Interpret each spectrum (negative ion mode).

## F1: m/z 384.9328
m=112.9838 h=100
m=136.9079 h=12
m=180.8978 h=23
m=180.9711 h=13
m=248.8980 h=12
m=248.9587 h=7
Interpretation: Likely inorganic or metal-containing ion. RT 829 s. Collision energy 25.

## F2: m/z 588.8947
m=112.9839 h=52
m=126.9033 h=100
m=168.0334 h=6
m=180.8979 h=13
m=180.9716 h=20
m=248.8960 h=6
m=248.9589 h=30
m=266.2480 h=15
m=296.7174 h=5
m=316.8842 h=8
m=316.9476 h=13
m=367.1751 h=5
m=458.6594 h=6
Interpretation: Likely inorganic or metal-containing ion. RT 832 s. Collision energy 25.

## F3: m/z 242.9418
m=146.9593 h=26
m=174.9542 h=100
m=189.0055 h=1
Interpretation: Likely inorganic or metal-containing ion. A better scan would help confirm this. RT 828 s. Collision energy 25.

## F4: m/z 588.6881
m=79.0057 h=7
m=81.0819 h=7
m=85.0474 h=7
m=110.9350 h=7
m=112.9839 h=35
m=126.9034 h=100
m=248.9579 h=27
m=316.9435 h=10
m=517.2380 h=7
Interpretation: Likely inorganic or metal-containing ion. The spectrum may be mixed. RT 828 s. Collision energy 25.

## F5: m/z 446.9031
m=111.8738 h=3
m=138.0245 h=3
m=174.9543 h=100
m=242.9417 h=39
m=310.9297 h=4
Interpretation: Likely inorganic or metal-containing ion. RT 828 s. Collision energy 25.

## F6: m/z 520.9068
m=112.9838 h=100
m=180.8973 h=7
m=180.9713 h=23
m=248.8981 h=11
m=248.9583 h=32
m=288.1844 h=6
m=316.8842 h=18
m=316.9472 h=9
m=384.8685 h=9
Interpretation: Likely inorganic or metal-containing ion. RT 827 s. Collision energy 25.

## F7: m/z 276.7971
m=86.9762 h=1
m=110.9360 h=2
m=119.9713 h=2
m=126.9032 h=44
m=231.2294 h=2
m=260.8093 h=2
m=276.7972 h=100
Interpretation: Likely inorganic or metal-containing ion. RT 830 s. Collision energy 25.

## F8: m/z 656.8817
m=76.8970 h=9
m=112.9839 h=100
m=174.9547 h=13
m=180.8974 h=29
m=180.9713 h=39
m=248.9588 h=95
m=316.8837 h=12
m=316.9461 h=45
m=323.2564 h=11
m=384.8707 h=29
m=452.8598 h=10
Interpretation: Likely inorganic or metal-containing ion. The spectrum may be mixed. RT 831 s. Collision energy 25.

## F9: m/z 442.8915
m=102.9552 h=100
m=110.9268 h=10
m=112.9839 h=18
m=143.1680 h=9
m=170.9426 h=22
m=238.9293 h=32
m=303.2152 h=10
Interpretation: Likely inorganic or metal-containing ion. RT 831 s. Collision energy 25.

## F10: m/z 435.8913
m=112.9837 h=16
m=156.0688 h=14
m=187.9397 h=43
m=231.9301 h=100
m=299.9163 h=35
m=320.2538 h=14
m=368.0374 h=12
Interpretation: Likely inorganic or metal-containing ion. RT 829 s. Collision energy 25.

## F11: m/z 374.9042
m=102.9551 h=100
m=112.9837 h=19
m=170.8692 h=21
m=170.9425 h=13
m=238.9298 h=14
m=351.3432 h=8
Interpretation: Probably not a sample metabolite as such: salt cluster ion, C5H5O10ClNa5-. RT 831 s. Collision energy 25.

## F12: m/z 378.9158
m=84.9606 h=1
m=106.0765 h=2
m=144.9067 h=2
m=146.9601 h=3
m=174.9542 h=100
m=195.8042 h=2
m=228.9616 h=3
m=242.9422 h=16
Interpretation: Likely inorganic or metal-containing ion. RT 828 s. Collision energy 25.

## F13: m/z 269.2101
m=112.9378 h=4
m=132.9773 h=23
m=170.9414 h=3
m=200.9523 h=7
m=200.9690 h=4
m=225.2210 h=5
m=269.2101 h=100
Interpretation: Mass differences fit CO2 to 225.2210. Tentative composition C16H29O3-. A better scan would help confirm this. RT 827 s. Collision energy 25.

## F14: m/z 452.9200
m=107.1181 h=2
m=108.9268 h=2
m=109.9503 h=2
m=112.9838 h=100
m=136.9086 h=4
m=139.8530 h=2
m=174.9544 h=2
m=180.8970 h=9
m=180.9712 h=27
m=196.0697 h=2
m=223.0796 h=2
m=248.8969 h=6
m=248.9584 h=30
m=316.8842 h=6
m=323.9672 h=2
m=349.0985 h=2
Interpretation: Likely inorganic or metal-containing ion. RT 830 s. Collision energy 25.

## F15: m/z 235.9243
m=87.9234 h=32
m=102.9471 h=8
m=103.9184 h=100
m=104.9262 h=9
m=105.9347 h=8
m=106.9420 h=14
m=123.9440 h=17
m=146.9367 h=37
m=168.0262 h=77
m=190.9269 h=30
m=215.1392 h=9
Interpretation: Likely inorganic or metal-containing ion. RT 830 s. Collision energy 25.

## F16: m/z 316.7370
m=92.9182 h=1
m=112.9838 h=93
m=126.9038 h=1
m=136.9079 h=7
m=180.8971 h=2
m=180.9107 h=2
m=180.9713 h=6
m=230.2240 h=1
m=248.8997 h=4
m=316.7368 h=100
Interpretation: Likely inorganic or metal-containing ion. The spectrum may be mixed. RT 830 s. Collision energy 25.

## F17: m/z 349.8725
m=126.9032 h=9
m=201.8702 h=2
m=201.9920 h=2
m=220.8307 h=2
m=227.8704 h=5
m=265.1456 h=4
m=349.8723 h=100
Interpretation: Likely inorganic or metal-containing ion. RT 828 s. Collision energy 25.

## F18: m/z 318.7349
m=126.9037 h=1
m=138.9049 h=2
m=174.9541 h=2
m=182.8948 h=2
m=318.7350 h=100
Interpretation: Likely inorganic or metal-containing ion. RT 827 s. Collision energy 25.

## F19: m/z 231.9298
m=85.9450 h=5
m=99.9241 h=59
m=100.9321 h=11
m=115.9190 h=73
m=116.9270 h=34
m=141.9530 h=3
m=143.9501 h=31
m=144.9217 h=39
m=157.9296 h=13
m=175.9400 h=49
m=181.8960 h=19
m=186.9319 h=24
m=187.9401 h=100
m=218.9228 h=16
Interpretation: Likely inorganic or metal-containing ion. RT 829 s. Collision energy 25.

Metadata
Source: Mus musculus
Acquired on: Thermo Q Exactive Plus Orbitrap
Genotype: LBP overexpression knock-in (LBP KI/KI)
Material: liver
Treatment: high-fat diet
Method: negative mode, reversed phase C18
Time: 16 weeks
Sample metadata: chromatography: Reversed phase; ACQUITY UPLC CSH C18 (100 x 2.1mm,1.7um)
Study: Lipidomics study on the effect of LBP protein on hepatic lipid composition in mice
